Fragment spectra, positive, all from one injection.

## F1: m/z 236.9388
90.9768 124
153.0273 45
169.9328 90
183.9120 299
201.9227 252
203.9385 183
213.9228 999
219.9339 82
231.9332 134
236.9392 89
Likely inorganic or metal-containing ion. Estimated probability 0.80. Retention 0.5 min.

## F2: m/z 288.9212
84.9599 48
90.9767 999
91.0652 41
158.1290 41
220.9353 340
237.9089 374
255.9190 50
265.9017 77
Likely inorganic or metal-containing ion. Estimated probability 0.80. Retention 0.6 min.

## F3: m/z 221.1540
83.0856 64 C6H11+ loss of C8H10O2
90.9767 999
93.0696 49 C7H9+ loss of C7H12O2
107.0856 168 C8H11+ loss of C6H10O2
109.1012 186 C8H13+ loss of C6H8O2
111.0803 185 C7H11O+ loss of C7H10O
119.0854 68 C9H11+ loss of C5H10O2
121.0647 164 C8H9O+ loss of C6H12O
121.1015 48 C9H13+ loss of C5H8O2
133.1021 46 C10H13+ loss of C4H8O2
137.0604 48 C8H9O2+ loss of C6H12
137.0963 278 C9H13O+ loss of C5H8O
153.0910 169 C9H13O2+ loss of C5H8
161.0962 270 C11H13O+ loss of C3H8O
165.0913 92 C10H13O2+ loss of C4H8
174.9851 227
175.0764 40
175.1480 266 C13H19+ loss of CH2O2
176.0555 47
193.1590 320 C13H21O+ loss of CO
198.0019 47
221.1542 330 C14H21O2+ precursor
Likely formula C14H20O2 ([M+H]+, ion C14H21O2+). Estimated probability 0.89. Retention 0.7 min.

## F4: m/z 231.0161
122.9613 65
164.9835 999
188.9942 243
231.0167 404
Likely inorganic or metal-containing ion. Estimated probability 0.80. Retention 1.1 min.

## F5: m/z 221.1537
76.0229 43
81.0701 54 C6H9+ loss of C8H12O2
86.0735 47
90.9768 999
108.8964 41
109.1013 77 C8H13+ loss of C6H8O2
111.0805 102 C7H11O+ loss of C7H10O
119.0858 46 C9H11+ loss of C5H10O2
121.0650 62 C8H9O+ loss of C6H12O
123.0807 45 C8H11O+ loss of C6H10O
133.1009 51 C10H13+ loss of C4H8O2
137.0963 174 C9H13O+ loss of C5H8O
153.0910 174 C9H13O2+ loss of C5H8
161.0961 268 C11H13O+ loss of C3H8O
165.0912 89 C10H13O2+ loss of C4H8
174.9848 95
175.1479 172 C13H19+ loss of CH2O2
193.1588 256 C13H21O+ loss of CO
215.0000 50
221.1541 204 C14H21O2+ precursor
Likely formula C14H20O2 ([M+H]+, ion C14H21O2+). Estimated probability 0.89. Retention 1.2 min.

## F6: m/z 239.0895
89.0600 510 C4H9O2+ loss of C6H7NaO3
90.9768 98
95.0854 66 C7H11+ loss of C3H5NaO5
105.0337 232 C7H5O+ loss of C3H11NaO4
133.0857 133 C6H13O3+ loss of C4H3NaO2
163.0749 103 C10H11O2+ loss of H5NaO3
169.0428 54
239.0895 999 C10H16NaO5+ precursor
Tentatively Lactone G (AA-DEG), O=C1CCCCC(=O)OCCOCCO1 (C10H16O5, [M+Na]+). Another ion of the same compound would help confirm this. Estimated probability 0.58. Retention 2.0 min.

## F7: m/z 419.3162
85.1012 546 C6H13+
90.9766 113
127.1487 55 C9H19+
149.0237 999 C8H5O3+
192.2406 54
240.2610 60
282.9029 88
333.1209 63
Likely Diisononyl phthalate, CC(C)CCCCCCOC(=O)c1ccccc1C(=O)OCCCCCCC(C)C or a close isomer (C26H42O4, [M+H]+). Class: Benzene and substituted derivatives. Estimated probability 0.84. Retention 2.2 min.
Candidates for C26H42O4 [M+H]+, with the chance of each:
Diisononyl phthalate, CC(C)CCCCCCOC(=O)c1ccccc1C(=O)OCCCCCCC(C)C, p=0.45
Bis(3,5,5-trimethylhexyl) phthalate, CC(CCOC(=O)c1ccccc1C(=O)OCCC(C)CC(C)(C)C)CC(C)(C)C, p=0.04
something else, p=0.51

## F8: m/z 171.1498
83.0859 119 C6H11+ loss of C3H8N2O
88.9527 675
89.0711 618 C3H9N2O+ loss of C6H10
97.0648 34 C6H9O+ loss of C3H10N2
100.1121 407 C6H14N+ loss of C3H5NO
106.9634 129
107.0854 33 C8H11+ loss of CH8N2O
111.0806 33 C7H11O+ loss of C2H8N2
113.1075 52 C6H13N2+ loss of C3H6O
124.9735 33
125.0964 41 C8H13O+ loss of CH6N2
142.1468 296
147.9899 47
153.0918 34
171.1495 999 C9H19N2O+ precursor
Likely formula C9H18N2O ([M+H]+, ion C9H19N2O+). Estimated probability 0.98. Retention 4.5 min.
Candidates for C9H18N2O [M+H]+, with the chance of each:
2-amino-N-cyclohexylpropanamide, CC(N)C(=O)NC1CCCCC1, p=0.16
1-Cyclohexyl-3-ethylurea, CCNC(=O)NC1CCCCC1, p=0.04
something else, p=0.80

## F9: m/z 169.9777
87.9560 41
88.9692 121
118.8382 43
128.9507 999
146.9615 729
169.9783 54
Likely inorganic or metal-containing ion. Estimated probability 0.80. Retention 4.7 min.

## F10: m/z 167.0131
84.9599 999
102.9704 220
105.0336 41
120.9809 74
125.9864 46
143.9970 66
Likely inorganic or metal-containing ion. Estimated probability 0.80. Retention 5.1 min.

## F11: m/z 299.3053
258.2791 101 C16H36NO+ loss of C2H3N
282.2793 999 C18H36NO+ loss of NH3
282.3145 127
299.3054 94 C18H39N2O+ precursor
Likely N-(4-aminobutyl)tetradecanamide, CCCCCCCCCCCCCC(=O)NCCCCN or a close isomer (C18H38N2O, [M+H]+). Estimated probability 0.81. Retention 5.1 min.
Candidates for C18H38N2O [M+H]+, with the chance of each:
N-(2-aminoethyl)hexadecanamide, CCCCCCCCCCCCCCCC(=O)NCCN, p=0.30
N-(4-aminobutyl)tetradecanamide, CCCCCCCCCCCCCC(=O)NCCCCN, p=0.07
CCCCCCCCCCCCCCC(=O)NCCCN (in silico), p=0.04
something else, p=0.59

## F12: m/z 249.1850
137.0599 70 C8H9O2+ loss of C8H16
150.0680 64 C9H10O2+•
161.0966 218 C11H13O+ loss of C5H12O
176.1193 23
193.1226 536 C12H17O2+ loss of C4H8
249.1851 999 C16H25O2+ precursor
Tentatively 3',5'-Bis(tert-butyl)-4'-hydroxyacetophenone, CC(=O)c1cc(C(C)(C)C)c(O)c(C(C)(C)C)c1 (C16H24O2, [M+H]+). Estimated probability 0.63. Retention 5.2 min.
Candidates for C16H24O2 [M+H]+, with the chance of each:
3',5'-Bis(tert-butyl)-4'-hydroxyacetophenone, CC(=O)c1cc(C(C)(C)C)c(O)c(C(C)(C)C)c1, p=0.63
something else, p=0.37

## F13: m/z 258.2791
77.9150 14
85.1013 154 C6H13+ loss of C10H23NO
140.1587 13
184.2340 14
230.2482 174 C14H32NO+ loss of C2H4
240.2325 45
240.2692 25 C16H34N+ loss of H2O
258.2791 999 C16H36NO+ precursor
Likely formula C16H35NO ([M+H]+, ion C16H36NO+). Estimated probability 0.76. Retention 5.3 min.

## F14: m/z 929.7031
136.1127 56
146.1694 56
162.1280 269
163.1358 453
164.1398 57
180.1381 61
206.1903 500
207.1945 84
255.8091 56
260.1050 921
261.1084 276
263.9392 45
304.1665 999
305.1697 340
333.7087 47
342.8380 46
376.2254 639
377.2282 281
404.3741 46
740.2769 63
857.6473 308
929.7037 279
Small ions: 162.1280 C11H16N+, 136.1127 C9H14N+. Retention 5.3 min.

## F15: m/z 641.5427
115.0868 999 C5H11N2O+
116.0711 125 C5H10NO2+
199.0731 172
243.2884 49
299.1619 109 C14H23N2O5+
300.1642 64
365.3176 161 C22H41N2O2+
366.3008 54 C22H40NO3+
379.3335 109 C23H43N2O2+
383.3277 78 C22H43N2O3+
397.3421 67 C23H45N2O3+
399.2497 75
400.2547 90
641.5478 362 C37H73N2O6+ precursor
Likely formula C37H72N2O6 ([M+H]+, ion C37H73N2O6+). Class: Carboxylic acids and derivatives. A better scan would help confirm this. Estimated probability 0.83. Retention 5.3 min.
Candidates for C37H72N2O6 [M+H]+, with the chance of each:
CC(C)CCCCCCCCCCCC(CC(=O)NC(CCCN)C(=O)O)OC(=O)CC(O)CCCCCCCCCC(C)C (in silico), p=0.10
CC(C)CCCCCCCCCCCC(O)CC(=O)NC(CCCN)C(=O)OC(CCCCCCCCCC(C)C)CC(=O)O (in silico), p=0.03
something else, p=0.87

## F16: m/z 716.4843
81.0700 44 C6H9+
83.0858 83 C6H11+
95.0856 112 C7H11+
120.9662 335
164.0087 245 C2H8NNaO4P+
313.2730 41 C19H37O3+
319.2614 95
415.2252 190 C19H37NaO6P+
553.4827 163
575.4622 433 C34H64NaO5+ loss of C2H8NO4P
593.4757 45 C34H66NaO6+ loss of C2H6NO3P
673.4427 999 C34H67NaO9P+ loss of C2H5N
716.4836 893 C36H72NNaO9P+ precursor
Likely formula C36H72NO9P ([M+Na]+, ion C36H72NNaO9P+). Class: Glycerophospholipids. Estimated probability 0.89. Retention 5.3 min.

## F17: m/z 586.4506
85.1013 138 C6H13+
87.0443 96 C4H7O2+
89.0599 999 C4H9O2+
117.0910 44 C6H13O2+
133.0861 605 C6H13O3+
177.1126 213 C8H17O4+
327.2890 48
569.4299 42 C29H61O10+ loss of NH3
[M+NH4]+ of C29H60O10; a weak lead is CCCCCCCCCCCOCCOCCOCCOCCOCCOCCOCCOCCOCCO or something close to it. Class: Organooxygen compounds. Estimated probability 0.69. Retention 5.3 min.
Candidates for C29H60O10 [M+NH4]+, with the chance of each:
CCCCCCCCCCCOCCOCCOCCOCCOCCOCCOCCOCCOCCO, p=0.69
something else, p=0.31

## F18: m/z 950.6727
135.1042 54
136.1119 47
162.1277 242 C11H16N+
163.1357 351 C11H17N+•
164.1436 70 C11H18N+
180.1386 485 C11H18NO+
180.1749 47 C12H22N+
195.1254 41
206.1907 999 C14H24N+
208.2064 100 C14H26N+
278.2477 561 C18H32NO+
553.4843 63 C34H65O5+
575.4661 111 C36H63O5+
673.4424 505 C36H66O9P+
878.6274 235 C50H89NO9P+ loss of H8O4
950.6790 107 C50H97NO13P+ precursor
Ion formula probably C50H97NO13P+. Estimated probability 0.58. Retention 5.5 min.

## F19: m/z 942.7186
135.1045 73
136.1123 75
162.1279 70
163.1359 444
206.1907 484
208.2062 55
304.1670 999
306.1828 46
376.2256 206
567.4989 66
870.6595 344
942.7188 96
Small ions: 162.1279 C11H16N+, 136.1123 C9H14N+. Retention 5.5 min.

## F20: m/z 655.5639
115.0868 999 C5H11N2O+
116.0707 123 C5H10NO2+
361.3221 56
379.3326 240 C23H43N2O2+
380.3165 90 C23H42NO3+
397.3430 135 C23H45N2O3+
655.5627 339 C38H75N2O6+ precursor
Likely formula C38H74N2O6 ([M+H]+, ion C38H75N2O6+). Class: Carboxylic acids and derivatives. Estimated probability 0.87. Retention 5.6 min.
Candidates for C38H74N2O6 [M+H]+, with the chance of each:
CC(C)CCCCCCCCCCCCC(CC(=O)NC(CCCN)C(=O)O)OC(=O)CC(O)CCCCCCCCCC(C)C (in silico), p=0.09
CC(C)CCCCCCCCCCCC(O)CC(=O)NC(CCCN)C(=O)OC(CCCCCCCCCCC(C)C)CC(=O)O (in silico), p=0.03
something else, p=0.88

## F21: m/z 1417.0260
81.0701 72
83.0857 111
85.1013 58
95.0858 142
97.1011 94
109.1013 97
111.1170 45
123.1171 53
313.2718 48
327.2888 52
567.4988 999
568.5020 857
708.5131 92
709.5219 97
Small ions: 123.1171 C9H15+, 109.1013 C8H13+, 97.1011 C7H13+, 95.0858 C7H11+, 85.1013 C6H13+, 83.0857 C6H11+, 81.0701 C6H9+. Retention 5.6 min.

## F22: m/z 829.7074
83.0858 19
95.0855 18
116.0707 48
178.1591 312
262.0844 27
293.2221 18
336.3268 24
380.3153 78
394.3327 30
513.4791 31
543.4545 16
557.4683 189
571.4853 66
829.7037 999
Small ions: 116.0707 C5H10NO2+, 95.0855 C7H11+, 83.0858 C6H11+. Retention 5.6 min.

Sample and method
Acquired on: Q-Exactive
Study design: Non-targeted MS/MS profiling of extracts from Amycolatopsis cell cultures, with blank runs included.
Method: Q-Exactive LC-MS/MS
Run type: blank
Data set: Amycolatopsis Extracts
